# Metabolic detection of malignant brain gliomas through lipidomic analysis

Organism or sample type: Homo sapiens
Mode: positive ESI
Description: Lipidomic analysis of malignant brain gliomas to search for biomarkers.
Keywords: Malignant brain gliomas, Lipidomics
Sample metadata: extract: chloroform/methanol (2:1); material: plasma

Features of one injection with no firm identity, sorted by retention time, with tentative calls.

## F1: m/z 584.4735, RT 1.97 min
large: 89.060 [C4H9O2+] 371.227 [C16H35O9+] 133.086 [C6H13O3+] | medium: 584.474 [C30H66NO9+ (precursor)] 177.112 [C8H17O4+] 372.230 | small: 219.174 [C15H23O+] 87.045 [C4H7O2+] 88.113
Which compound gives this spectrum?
Tentatively CCCCCCCCCCCCCCOCCOCCOCCOCCOCCOCCOCCOCCO or a related isomer (C30H62O9, [M+NH4]+). Likely class: Organooxygen compounds.
Possible structures for C30H62O9 [M+NH4]+ (probability): 59% CCCCCCCCCCCCCCOCCOCCOCCOCCOCCOCCOCCOCCO; 41% something else

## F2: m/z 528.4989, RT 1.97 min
large: 71.086 [C5H11+] 57.071 [C4H9+] 59.061 85.102 [C6H13+] 129.055 [C6H9O3+] 311.258 101.060 [C5H9O2+] 111.044 [C6H7O2+] 147.065 [C6H11O4+] | medium: 511.474 [C32H63O4+ loss of NH3] 329.268 [C19H37O4+] 99.117 [C7H15+] 89.060 184.073 113.133 [C8H17+] 91.929 83.050 [C5H7O+] | small: 512.475 185.077 88.113 186.078 312.261 328.202 72.089
Identity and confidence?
Likely formula C32H62O4 ([M+NH4]+, ion C32H66NO4+). Likely class: Fatty Acyls.
Possible structures for C32H62O4 [M+NH4]+ (probability): 16% bis(11-methyldodecyl) hexanedioate, CC(C)CCCCCCCCCCOC(=O)CCCCC(=O)OCCCCCCCCCCC(C)C; 12% ditridecyl hexanedioate, CCCCCCCCCCCCCOC(=O)CCCCC(=O)OCCCCCCCCCCCCC; 72% something else

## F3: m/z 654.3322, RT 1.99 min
large: 637.305 [C33H51O8P2+ loss of NH3] 581.243 [C29H43O8P2+ loss of C4H11N] 337.023 525.181 [C25H35O8P2+] 638.308 147.117 [C11H15+] | medium: 393.085 [C15H23O8P2+] 83.050 [C5H7O+] 57.071 [C4H9+] 582.247 469.119 [C21H27O8P2+] 526.183 239.047 [C11H12O4P+] 116.144 59.061 | small: 88.113
Annotation?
Tentatively CC(C)(C)c1ccc(OP2(=O)OCC3(CO2)COP(=O)(Oc2ccc(C(C)(C)C)cc2C(C)(C)C)OC3)c(C(C)(C)C)c1 (C33H50O8P2, [M+NH4]+).
Possible structures for C33H50O8P2 [M+NH4]+ (probability): 64% CC(C)(C)c1ccc(OP2(=O)OCC3(CO2)COP(=O)(Oc2ccc(C(C)(C)C)cc2C(C)(C)C)OC3)c(C(C)(C)C)c1; 36% something else

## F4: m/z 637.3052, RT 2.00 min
large: 637.305 [C33H51O8P2+ (precursor)] 581.243 [C29H43O8P2+ loss of C4H8] 337.024 [C11H15O8P2+] 621.311 525.182 [C25H35O8P2+] 147.116 [C11H15+] 83.050 [C5H7O+] 57.071 [C4H9+] 393.087 [C15H23O8P2+] | medium: 239.047 [C11H12O4P+] 59.061 526.179 582.245 469.115 433.152 175.016 [C6H8O4P+] 88.113 361.156 159.081 [C11H11O+] | small: 227.046 508.411 91.055 [C7H7+] 111.124 201.902
Best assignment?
Ion formula probably C33H51O8P2+.

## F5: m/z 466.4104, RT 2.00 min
large: 74.097 239.149 [C10H23O6+] 466.413 [C25H56NO6+ (precursor)] 59.061 89.060 421.352 [C23H49O6+ loss of C2H7N] 88.113 75.101 | medium: 133.086 91.930 57.071 [C4H9+] 73.029 [C3H5O2+] 85.102 [C6H13+] | small: 422.357 67.055 [C5H7+] 423.290 69.071 309.730 324.212 71.086 277.005 90.009
Identity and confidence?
Ion formula probably C25H56NO6+. The call may need more than this one scan.

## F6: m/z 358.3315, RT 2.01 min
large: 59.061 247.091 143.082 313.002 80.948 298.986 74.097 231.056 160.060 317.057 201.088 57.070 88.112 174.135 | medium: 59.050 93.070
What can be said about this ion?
Ion formula probably C21H44NO3+. Some main peaks are unassigned, so the spectrum may be mixed.

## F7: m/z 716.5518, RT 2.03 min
large: 89.060 [C4H9O2+] 133.086 [C6H13O3+] 716.551 [C36H78NO12+ (precursor)] | medium: 503.307 [C22H47O12+] 177.112 [C8H17O4+] 71.086 [C5H11+] 57.071 [C4H9+] 87.045 [C4H7O2+] 59.061 85.102 [C6H13+] | small: 699.524 [C36H75O12+ loss of NH3] 285.279 [C18H37O2+] 73.066 73.029
What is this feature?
Likely formula C36H74O12 ([M+NH4]+, ion C36H78NO12+). Likely class: Organooxygen compounds.
Possible structures for C36H74O12 [M+NH4]+ (probability): 46% CCCCCCCCCCCCCCOCCOCCOCCOCCOCCOCCOCCOCCOCCOCCOCCO; 54% something else

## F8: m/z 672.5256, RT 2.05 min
large: 89.060 [C4H9O2+] 133.086 [C6H13O3+] 459.280 [C20H43O11+] 672.524 [C34H74NO11+ (precursor)] | medium: 177.112 [C8H17O4+] 87.045 [C4H7O2+] 71.086 [C5H11+] 57.071 [C4H9+] 655.499 [C34H71O11+ loss of NH3] 59.061 | small: 460.285 115.057
What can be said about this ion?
Likely formula C34H70O11 ([M+NH4]+, ion C34H74NO11+).
Possible structures for C34H70O11 [M+NH4]+ (probability): 28% CCCCCCCCCCCCCCOCCOCCOCCOCCOCCOCCOCCOCCOCCOCCO; 5% CCCCCCCCCCCCC(C)OCCOCCOCCOCCOCCOCCOCCOCCOCCOCCO (in silico); 67% something else

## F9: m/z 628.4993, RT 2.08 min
large: 89.060 [C4H9O2+] 133.086 [C6H13O3+] 415.254 [C18H39O10+] 88.113 628.499 [C32H70NO10+ (precursor)] | medium: 177.112 [C8H17O4+] 89.116 416.257 87.045 [C4H7O2+] | small: 115.056 219.174 221.139
What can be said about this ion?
Ion formula probably C32H70NO10+.

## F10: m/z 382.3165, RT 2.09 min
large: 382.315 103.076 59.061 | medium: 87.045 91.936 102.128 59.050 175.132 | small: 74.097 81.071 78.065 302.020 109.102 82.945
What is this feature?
Ranked ion formulas (unconfirmed): C20H40N5O2+ (78% of fragment height). Low-mass fragments fit 109.102 C8H13+, 102.128 C6H16N+, 87.045 C4H7O2+, 81.071 C6H9+, 74.097 C4H12N+, 59.061 C2H7N2+, 59.050 C3H7O+.

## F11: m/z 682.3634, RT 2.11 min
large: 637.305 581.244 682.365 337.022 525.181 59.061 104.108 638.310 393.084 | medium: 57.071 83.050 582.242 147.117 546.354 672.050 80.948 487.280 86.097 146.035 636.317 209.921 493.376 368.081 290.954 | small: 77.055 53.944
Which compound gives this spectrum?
Neutral losses: C2H7N to 637.305. Low-mass fragments fit 147.117 C11H15+, 104.108 C5H14NO+, 86.097 C5H12N+, 83.050 C5H7O+, 59.061 C2H7N2+, 57.071 C4H9+.

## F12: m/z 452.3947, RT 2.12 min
large: 239.149 [C10H23O6+] 89.060 133.086 | medium: 59.061 240.152 177.112 | small: 151.097 [C6H15O4+] 71.086 195.122
Which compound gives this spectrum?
[M+NH4]+ of C24H50O6; probably CCCCCCCCCCCCCCOCCOCCOCCOCCOCCO or a near isomer. Likely class: Organooxygen compounds.
Possible structures for C24H50O6 [M+NH4]+ (probability): 75% CCCCCCCCCCCCCCOCCOCCOCCOCCOCCO; 25% something else

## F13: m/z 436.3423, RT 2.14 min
large: 149.023 [C8H5O3+] | medium: 167.034 [C8H7O4+] 71.086 [C5H11+] 57.071 [C4H9+] 59.061 150.026 279.159 [C16H23O4+] | small: 89.060
Best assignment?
Likely formula C26H42O4 ([M+NH4]+, ion C26H46NO4+). Likely class: Benzene and substituted derivatives.
Possible structures for C26H42O4 [M+NH4]+ (probability): 11% Dinonyl phthalate, CCCCCCCCCOC(=O)c1ccccc1C(=O)OCCCCCCCCC; 5% Octyl decyl phthalate, CCCCCCCCCCOC(=O)c1ccccc1C(=O)OCCCCCCCC; 4% 1-O-heptyl 2-O-undecyl benzene-1,2-dicarboxylate, CCCCCCCCCCCOC(=O)c1ccccc1C(=O)OCCCCCCC; 3% bis(2-ethylheptyl) benzene-1,2-dicarboxylate, CCCCCC(CC)COC(=O)c1ccccc1C(=O)OCC(CC)CCCCC; 77% something else

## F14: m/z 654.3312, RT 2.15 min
large: 637.306 [C33H51O8P2+ loss of NH3] 581.241 [C29H43O8P2+ loss of C4H11N] 337.024 525.181 [C25H35O8P2+] 393.087 [C15H23O8P2+] 638.308 | medium: 147.117 [C11H15+] 116.143 57.071 [C4H9+] 83.050 [C5H7O+] 582.246 59.061 239.049 | small: 526.184 469.118
Identity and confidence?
Tentatively CC(C)(C)c1ccc(OP2(=O)OCC3(CO2)COP(=O)(Oc2ccc(C(C)(C)C)cc2C(C)(C)C)OC3)c(C(C)(C)C)c1 or a related isomer (C33H50O8P2, [M+NH4]+).
Possible structures for C33H50O8P2 [M+NH4]+ (probability): 40% CC(C)(C)c1ccc(OP2(=O)OCC3(CO2)COP(=O)(Oc2ccc(C(C)(C)C)cc2C(C)(C)C)OC3)c(C(C)(C)C)c1; 60% something else

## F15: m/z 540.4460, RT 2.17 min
large: 89.060 327.201 [C14H31O8+] 133.086 | medium: 177.112 540.447 [C28H62NO8+ (precursor)] 328.204 59.061 | small: 523.418 221.139 239.149
Identity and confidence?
Tentatively CCCCCCCCCCCCCCOCCOCCOCCOCCOCCOCCOCCO or a related isomer (C28H58O8, [M+NH4]+). Likely class: Organooxygen compounds.
Possible structures for C28H58O8 [M+NH4]+ (probability): 61% CCCCCCCCCCCCCCOCCOCCOCCOCCOCCOCCOCCO; 39% something else

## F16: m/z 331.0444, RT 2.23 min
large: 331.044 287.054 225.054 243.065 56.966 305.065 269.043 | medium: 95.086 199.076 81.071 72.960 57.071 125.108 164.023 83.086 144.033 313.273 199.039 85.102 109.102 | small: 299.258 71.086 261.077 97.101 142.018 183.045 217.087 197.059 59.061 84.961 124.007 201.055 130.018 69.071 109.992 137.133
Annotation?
Neutral losses: CO2 to 287.054. Low-mass fragments fit 125.108 C7H13N2+, 109.102 C8H13+, 97.101 C7H13+, 95.086 C7H11+, 85.102 C6H13+, 83.086 C6H11+, 81.071 C6H9+, 71.086 C5H11+, 59.061 C2H7N2+, 57.071 C4H9+.
